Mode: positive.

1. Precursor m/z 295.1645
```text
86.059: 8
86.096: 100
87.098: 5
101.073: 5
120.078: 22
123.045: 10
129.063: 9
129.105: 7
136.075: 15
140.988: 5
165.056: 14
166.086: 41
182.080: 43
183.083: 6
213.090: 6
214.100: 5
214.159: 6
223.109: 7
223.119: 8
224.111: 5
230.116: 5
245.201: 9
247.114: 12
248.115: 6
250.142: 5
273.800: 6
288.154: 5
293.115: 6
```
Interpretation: Tentatively Ile-Tyr, CCC(C)C(N)C(=O)NC(Cc1ccc(O)cc1)C(=O)O or a related isomer (C15H22N2O4, [M+H]+). Estimated probability 0.64. Observed at 70 s.
Chance of each structure for C15H22N2O4 [M+H]+: Ile-Tyr, CCC(C)C(N)C(=O)NC(Cc1ccc(O)cc1)C(=O)O 0.14; H-Leu-Tyr-OH, CC(C)CC(N)C(=O)NC(Cc1ccc(O)cc1)C(=O)O 0.11; something else 0.75
Peaks: 86.096 = C5H12N+; 123.045 = C7H7O2+; 136.075 = C8H10NO+; 165.056 = C12H7N+•; 166.086 = C9H12NO2+; 182.080 = C9H12NO3+; 213.090 = C14H13O2+; 250.142 = C14H20NO3+

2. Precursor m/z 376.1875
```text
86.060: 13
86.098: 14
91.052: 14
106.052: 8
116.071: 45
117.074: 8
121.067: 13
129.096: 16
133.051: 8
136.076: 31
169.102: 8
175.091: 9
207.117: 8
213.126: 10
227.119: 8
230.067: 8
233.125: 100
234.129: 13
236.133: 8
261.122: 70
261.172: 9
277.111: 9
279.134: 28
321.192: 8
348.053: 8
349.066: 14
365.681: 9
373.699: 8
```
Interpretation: C19H26N3O5+; most likely C19H25N3O5 as [M+H]+. No structure assigned. Estimated probability 0.83. Observed at 72 s.
Chance of each structure for C19H25N3O5 [M+H]+: Pro-Tyr-Pro, O=C(NC(Cc1ccc(O)cc1)C(=O)N1CCCC1C(=O)O)C1CCCN1 0.18; Tyr-Pro-Pro, NC(Cc1ccc(O)cc1)C(=O)N1CCCC1C(=O)N1CCCC1C(=O)O 0.12; O=C(NC(Cc1cccc(O)c1)C(=O)N1CCCC1C(=O)O)C1CCCN1 (in silico) 0.04; O=C(NC(Cc1ccccc1O)C(=O)N1CCCC1C(=O)O)C1CCCN1 (in silico) 0.03; something else 0.63
Peaks: 86.060 = C4H8NO+; 116.071 = C5H10NO2+; 136.076 = C8H10NO+; 207.117 = C16H15+; 213.126 = C15H17O+; 261.122 = C14H17N2O3+; 279.134 = C14H19N2O4+

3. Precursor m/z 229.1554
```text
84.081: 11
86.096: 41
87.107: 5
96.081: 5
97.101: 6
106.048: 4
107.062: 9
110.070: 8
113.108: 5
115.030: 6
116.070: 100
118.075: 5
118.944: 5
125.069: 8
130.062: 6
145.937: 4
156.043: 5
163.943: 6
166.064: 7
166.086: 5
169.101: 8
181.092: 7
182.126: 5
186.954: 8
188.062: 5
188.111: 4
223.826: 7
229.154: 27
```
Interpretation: C11H21N2O3+; most likely C11H20N2O3 as [M+H]+. No structure assigned. Likely class: Carboxylic acids and derivatives. Estimated probability 0.84. Observed at 63 s.
Peaks: 84.081 = C5H10N+; 86.096 = C5H12N+; 96.081 = C6H10N+; 97.101 = C7H13+; 116.070 = C5H10NO2+; 166.086 = C9H12NO2+; 229.154 = C11H21N2O3+ precursor

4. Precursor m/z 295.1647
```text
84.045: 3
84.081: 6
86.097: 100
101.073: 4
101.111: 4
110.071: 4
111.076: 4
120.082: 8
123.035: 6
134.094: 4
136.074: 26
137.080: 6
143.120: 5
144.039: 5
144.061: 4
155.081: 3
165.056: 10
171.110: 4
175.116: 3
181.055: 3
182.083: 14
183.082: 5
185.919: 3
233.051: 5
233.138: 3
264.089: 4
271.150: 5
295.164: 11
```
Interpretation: Tentatively Ile-Tyr, CCC(C)C(N)C(=O)NC(Cc1ccc(O)cc1)C(=O)O or a related isomer (C15H22N2O4, [M+H]+). Likely class: Carboxylic acids and derivatives. Estimated probability 0.59. Observed at 67 s.
Chance of each structure for C15H22N2O4 [M+H]+: H-Leu-Tyr-OH, CC(C)CC(N)C(=O)NC(Cc1ccc(O)cc1)C(=O)O 0.20; Ile-Tyr, CCC(C)C(N)C(=O)NC(Cc1ccc(O)cc1)C(=O)O 0.18; something else 0.62
Peaks: 84.081 = C5H10N+; 86.097 = C5H12N+; 136.074 = C8H10NO+; 182.083 = C12H10N2+•; 295.164 = C15H23N2O4+ precursor

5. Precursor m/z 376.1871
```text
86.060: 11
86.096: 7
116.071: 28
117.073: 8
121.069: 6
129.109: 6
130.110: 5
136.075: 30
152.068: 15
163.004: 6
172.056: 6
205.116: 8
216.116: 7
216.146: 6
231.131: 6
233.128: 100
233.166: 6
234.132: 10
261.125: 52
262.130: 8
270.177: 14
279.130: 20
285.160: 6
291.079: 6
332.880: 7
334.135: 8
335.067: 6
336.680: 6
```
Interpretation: C19H26N3O5+; most likely C19H25N3O5 as [M+H]+. No structure assigned. Estimated probability 0.84. Observed at 69 s.
Chance of each structure for C19H25N3O5 [M+H]+: Pro-Tyr-Pro, O=C(NC(Cc1ccc(O)cc1)C(=O)N1CCCC1C(=O)O)C1CCCN1 0.19; O=C(NC(Cc1cccc(O)c1)C(=O)N1CCCC1C(=O)O)C1CCCN1 (in silico) 0.05; O=C(NC(Cc1ccccc1O)C(=O)N1CCCC1C(=O)O)C1CCCN1 (in silico) 0.05; something else 0.71
Peaks: 86.060 = C4H8NO+; 86.096 = C5H12N+; 116.071 = C5H10NO2+; 136.075 = C8H10NO+; 233.128 = C13H17N2O2+; 261.125 = C17H15N3+•; 285.160 = C17H21N2O2+

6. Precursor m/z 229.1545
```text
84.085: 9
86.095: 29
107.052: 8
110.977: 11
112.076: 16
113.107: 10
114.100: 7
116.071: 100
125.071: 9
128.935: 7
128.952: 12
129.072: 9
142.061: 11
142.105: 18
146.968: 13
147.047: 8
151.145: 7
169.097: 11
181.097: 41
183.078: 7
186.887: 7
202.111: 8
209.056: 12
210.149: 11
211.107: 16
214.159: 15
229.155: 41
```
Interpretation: C11H21N2O3+; most likely C11H20N2O3 as [M+H]+. No structure assigned. Likely class: Carboxylic acids and derivatives. Estimated probability 0.88. Observed at 65 s.
Chance of each structure for C11H20N2O3 [M+H]+: H-Ile-Pro-OH, CCC(C)C(N)C(=O)N1CCCC1C(=O)O 0.15; something else 0.85
Peaks: 112.076 = C6H10NO+; 113.107 = C6H13N2+; 116.071 = C5H10NO2+; 125.071 = C6H9N2O+; 169.097 = C8H13N2O2+; 181.097 = C9H13N2O2+; 229.155 = C11H21N2O3+ precursor

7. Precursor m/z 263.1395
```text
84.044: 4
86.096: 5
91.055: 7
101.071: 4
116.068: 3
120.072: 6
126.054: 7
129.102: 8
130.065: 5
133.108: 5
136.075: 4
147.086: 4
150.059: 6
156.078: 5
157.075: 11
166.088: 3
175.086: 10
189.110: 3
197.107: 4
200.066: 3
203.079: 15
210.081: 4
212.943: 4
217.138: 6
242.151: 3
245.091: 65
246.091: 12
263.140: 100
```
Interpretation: Best ion formula, uncertain: C14H19N2O3+. A better scan would help confirm this. Observed at 66 s.

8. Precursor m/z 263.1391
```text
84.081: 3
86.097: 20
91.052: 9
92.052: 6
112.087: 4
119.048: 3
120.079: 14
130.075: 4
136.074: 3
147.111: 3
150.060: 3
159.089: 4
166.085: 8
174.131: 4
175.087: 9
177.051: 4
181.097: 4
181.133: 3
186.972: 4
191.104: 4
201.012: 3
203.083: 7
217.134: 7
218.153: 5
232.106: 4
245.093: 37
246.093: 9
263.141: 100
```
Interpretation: Precursor loses CH2O2 to 217.134. Small ions: 112.087 C5H10N3+, 84.081 C5H10N+. Observed at 67 s.

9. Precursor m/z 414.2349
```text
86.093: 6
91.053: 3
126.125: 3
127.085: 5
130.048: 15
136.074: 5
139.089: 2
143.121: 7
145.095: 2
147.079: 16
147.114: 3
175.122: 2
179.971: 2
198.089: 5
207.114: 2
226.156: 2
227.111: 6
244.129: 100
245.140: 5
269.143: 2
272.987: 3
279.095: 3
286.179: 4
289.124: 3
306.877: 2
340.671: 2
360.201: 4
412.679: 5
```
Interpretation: Best ion formula, uncertain: C18H32N5O6+. Estimated probability 0.78. Observed at 67 s.
Peaks: 147.079 = C10H11O+; 244.129 = C10H18N3O4+

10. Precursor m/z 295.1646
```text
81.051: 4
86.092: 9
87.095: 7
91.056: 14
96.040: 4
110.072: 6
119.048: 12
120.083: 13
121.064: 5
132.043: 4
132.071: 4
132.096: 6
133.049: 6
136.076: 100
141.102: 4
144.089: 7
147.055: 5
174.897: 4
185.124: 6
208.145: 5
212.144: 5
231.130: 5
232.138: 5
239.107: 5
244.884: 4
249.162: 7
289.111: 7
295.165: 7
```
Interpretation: Tentatively H-Tyr-Ile-OH, CCC(C)C(NC(=O)C(N)Cc1ccc(O)cc1)C(=O)O or a related isomer (C15H22N2O4, [M+H]+). Estimated probability 0.58. Observed at 75 s.
Chance of each structure for C15H22N2O4 [M+H]+: H-Tyr-Leu-OH, CC(C)CC(NC(=O)C(N)Cc1ccc(O)cc1)C(=O)O 0.10; H-Tyr-Ile-OH, CCC(C)C(NC(=O)C(N)Cc1ccc(O)cc1)C(=O)O 0.04; something else 0.86
Peaks: 121.064 = C8H9O+; 133.049 = C5H9O4+; 136.076 = C8H10NO+; 141.102 = C7H13N2O+; 147.055 = C8H7N2O+; 295.165 = C15H23N2O4+ precursor

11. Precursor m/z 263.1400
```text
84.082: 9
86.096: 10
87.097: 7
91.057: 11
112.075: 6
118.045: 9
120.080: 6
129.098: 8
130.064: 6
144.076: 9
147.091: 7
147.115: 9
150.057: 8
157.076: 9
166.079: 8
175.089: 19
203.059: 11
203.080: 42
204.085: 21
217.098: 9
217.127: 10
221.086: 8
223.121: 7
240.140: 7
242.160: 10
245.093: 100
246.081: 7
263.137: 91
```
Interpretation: Small ions: 157.076 C10H9N2+, 147.091 C9H11N2+, 86.096 C5H12N+. Observed at 65 s.

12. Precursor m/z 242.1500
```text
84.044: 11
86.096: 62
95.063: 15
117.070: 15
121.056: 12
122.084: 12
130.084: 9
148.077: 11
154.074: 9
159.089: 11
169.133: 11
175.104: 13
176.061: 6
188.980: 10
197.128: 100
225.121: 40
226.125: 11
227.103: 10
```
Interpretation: Best ion formula, uncertain: C11H20N3O3+. Likely class: Carboxylic acids and derivatives. Estimated probability 0.81. Observed at 68 s.
Chance of each structure for C11H19N3O3 [M+H]+: CC(C)CC1NC(=O)C(CCC(N)=O)NC1=O 0.17; CCCN1C(=O)CC(NC(C)(C)C(N)=O)C1=O 0.06; CC(C)CC(NC(=O)C1CCC(=O)N1)C(N)=O 0.05; something else 0.72
Peaks: 84.044 = C4H6NO+; 86.096 = C5H12N+; 117.070 = C9H9+; 122.084 = C7H10N2+•; 169.133 = C9H17N2O+; 197.128 = C10H17N2O2+

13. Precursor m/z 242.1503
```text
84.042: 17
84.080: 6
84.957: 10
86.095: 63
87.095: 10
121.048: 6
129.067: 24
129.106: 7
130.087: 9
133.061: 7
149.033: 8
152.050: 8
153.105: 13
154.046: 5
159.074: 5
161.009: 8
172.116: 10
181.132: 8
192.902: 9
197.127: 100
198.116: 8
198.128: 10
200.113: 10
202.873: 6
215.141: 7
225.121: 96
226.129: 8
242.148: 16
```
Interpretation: Ion formula C11H20N3O3+; adduct and structure open. A better scan would help confirm this. Observed at 66 s.

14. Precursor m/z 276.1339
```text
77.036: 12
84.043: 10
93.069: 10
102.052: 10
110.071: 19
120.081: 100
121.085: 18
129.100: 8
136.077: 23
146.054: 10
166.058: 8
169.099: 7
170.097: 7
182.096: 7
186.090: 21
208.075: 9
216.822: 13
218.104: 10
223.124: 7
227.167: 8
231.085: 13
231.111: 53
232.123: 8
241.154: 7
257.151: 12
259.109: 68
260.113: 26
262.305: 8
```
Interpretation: Ion formula C14H18N3O3+; adduct and structure open. A better scan would help confirm this. Observed at 72 s.

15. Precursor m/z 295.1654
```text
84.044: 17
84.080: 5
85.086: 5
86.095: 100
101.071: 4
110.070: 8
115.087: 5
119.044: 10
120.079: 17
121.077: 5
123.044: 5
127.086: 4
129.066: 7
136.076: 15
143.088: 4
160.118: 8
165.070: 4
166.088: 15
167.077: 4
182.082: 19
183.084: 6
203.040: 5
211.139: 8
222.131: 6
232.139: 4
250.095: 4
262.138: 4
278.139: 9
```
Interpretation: Tentatively Ile-Tyr, CCC(C)C(N)C(=O)NC(Cc1ccc(O)cc1)C(=O)O or a related isomer (C15H22N2O4, [M+H]+). Likely class: Carboxylic acids and derivatives. Estimated probability 0.65. Observed at 66 s.
Chance of each structure for C15H22N2O4 [M+H]+: H-Leu-Tyr-OH, CC(C)CC(N)C(=O)NC(Cc1ccc(O)cc1)C(=O)O 0.18; Ile-Tyr, CCC(C)C(N)C(=O)NC(Cc1ccc(O)cc1)C(=O)O 0.11; something else 0.71
Peaks: 84.044 = C4H6NO+; 84.080 = C5H10N+; 86.095 = C5H12N+; 101.071 = C4H9N2O+; 115.087 = C5H11N2O+; 119.044 = C3H7N2O3+; 123.044 = C7H7O2+; 127.086 = C6H11N2O+; 129.066 = C5H9N2O2+; 136.076 = C8H10NO+; 165.070 = C13H9+

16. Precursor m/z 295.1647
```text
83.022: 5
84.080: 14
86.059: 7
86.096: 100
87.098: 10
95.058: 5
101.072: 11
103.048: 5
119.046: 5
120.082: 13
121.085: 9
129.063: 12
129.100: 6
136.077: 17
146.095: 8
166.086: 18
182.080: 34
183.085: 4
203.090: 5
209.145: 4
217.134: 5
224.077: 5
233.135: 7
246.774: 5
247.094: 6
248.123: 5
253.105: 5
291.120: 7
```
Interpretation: C15H23N2O4+; most likely C15H22N2O4 as [M+H]+. No structure assigned. Estimated probability 0.76. Observed at 68 s.
Chance of each structure for C15H22N2O4 [M+H]+: H-Leu-Tyr-OH, CC(C)CC(N)C(=O)NC(Cc1ccc(O)cc1)C(=O)O 0.18; Ile-Tyr, CCC(C)C(N)C(=O)NC(Cc1ccc(O)cc1)C(=O)O 0.06; something else 0.76
Peaks: 86.059 = C4H8NO+; 86.096 = C5H12N+; 101.072 = C4H9N2O+; 119.046 = C3H7N2O3+; 121.085 = C5H13O3+; 146.095 = C10H12N+; 166.086 = C9H12NO2+; 217.134 = C13H17N2O+

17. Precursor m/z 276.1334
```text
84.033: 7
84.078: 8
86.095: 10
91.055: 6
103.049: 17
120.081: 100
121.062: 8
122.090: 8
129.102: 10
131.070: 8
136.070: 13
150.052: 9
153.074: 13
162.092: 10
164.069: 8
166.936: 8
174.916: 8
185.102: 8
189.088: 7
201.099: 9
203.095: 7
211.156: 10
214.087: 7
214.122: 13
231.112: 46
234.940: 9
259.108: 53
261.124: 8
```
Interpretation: C14H18N3O3+; most likely C14H17N3O3 as [M+H]+. No structure assigned. A better scan would help confirm this. Estimated probability 0.78. Observed at 74 s.
Peaks: 91.055 = C7H7+; 129.102 = C6H13N2O+; 131.070 = C6H11O3+; 162.092 = C10H12NO+; 231.112 = C13H15N2O2+; 259.108 = C14H15N2O3+

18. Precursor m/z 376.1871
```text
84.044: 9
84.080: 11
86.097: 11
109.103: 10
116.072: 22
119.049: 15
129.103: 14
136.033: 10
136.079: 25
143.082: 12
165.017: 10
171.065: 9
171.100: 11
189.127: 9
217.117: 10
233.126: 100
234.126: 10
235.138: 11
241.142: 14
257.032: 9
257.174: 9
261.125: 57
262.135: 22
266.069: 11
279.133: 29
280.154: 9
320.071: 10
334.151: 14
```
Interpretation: C19H26N3O5+; most likely C19H25N3O5 as [M+H]+. No structure assigned. Estimated probability 0.82. Observed at 70 s.
Chance of each structure for C19H25N3O5 [M+H]+: Pro-Tyr-Pro, O=C(NC(Cc1ccc(O)cc1)C(=O)N1CCCC1C(=O)O)C1CCCN1 0.20; O=C(NC(Cc1cccc(O)c1)C(=O)N1CCCC1C(=O)O)C1CCCN1 (in silico) 0.04; O=C(NC(Cc1ccccc1O)C(=O)N1CCCC1C(=O)O)C1CCCN1 (in silico) 0.04; Tyr-Pro-Pro, NC(Cc1ccc(O)cc1)C(=O)N1CCCC1C(=O)N1CCCC1C(=O)O 0.03; something else 0.69
Peaks: 84.044 = C4H6NO+; 84.080 = C5H10N+; 86.097 = C5H12N+; 119.049 = C8H7O+; 129.103 = C6H13N2O+; 143.082 = C6H11N2O2+; 171.065 = C8H11O4+; 189.127 = C13H17O+; 217.117 = C9H17N2O4+; 241.142 = C11H19N3O3+•; 261.125 = C17H15N3+•; 279.133 = C14H19N2O4+; 280.154 = C15H22NO4+; 334.151 = C17H22N2O5+•

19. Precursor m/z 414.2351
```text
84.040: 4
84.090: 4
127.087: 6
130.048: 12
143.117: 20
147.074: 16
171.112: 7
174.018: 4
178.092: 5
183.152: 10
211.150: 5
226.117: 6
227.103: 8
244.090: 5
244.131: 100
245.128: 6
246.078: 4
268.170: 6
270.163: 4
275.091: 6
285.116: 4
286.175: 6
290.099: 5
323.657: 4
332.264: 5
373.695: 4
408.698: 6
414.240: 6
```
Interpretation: Best ion formula, uncertain: C18H32N5O6+. Estimated probability 0.58. Observed at 69 s.
Peaks: 127.087 = C6H11N2O+; 143.117 = C7H15N2O+; 171.112 = C8H15N2O2+; 227.103 = C10H15N2O4+; 286.175 = C13H24N3O4+

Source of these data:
Study organism: Homo sapiens
MS platform: maXis
Study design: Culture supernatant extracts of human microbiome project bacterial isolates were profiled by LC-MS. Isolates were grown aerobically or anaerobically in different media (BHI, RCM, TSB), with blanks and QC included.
Sample: method: C18 reverse phase, positive ESI, maXis Impact HD; extract: SPE, 100% methanol elution; strain: Rothia dentocariosa M567; medium: reinforced clostridial medium; material: culture supernatant; setting: aerobic
Dataset: HMP cultures full set
Tags: bacteria, cultures, gut
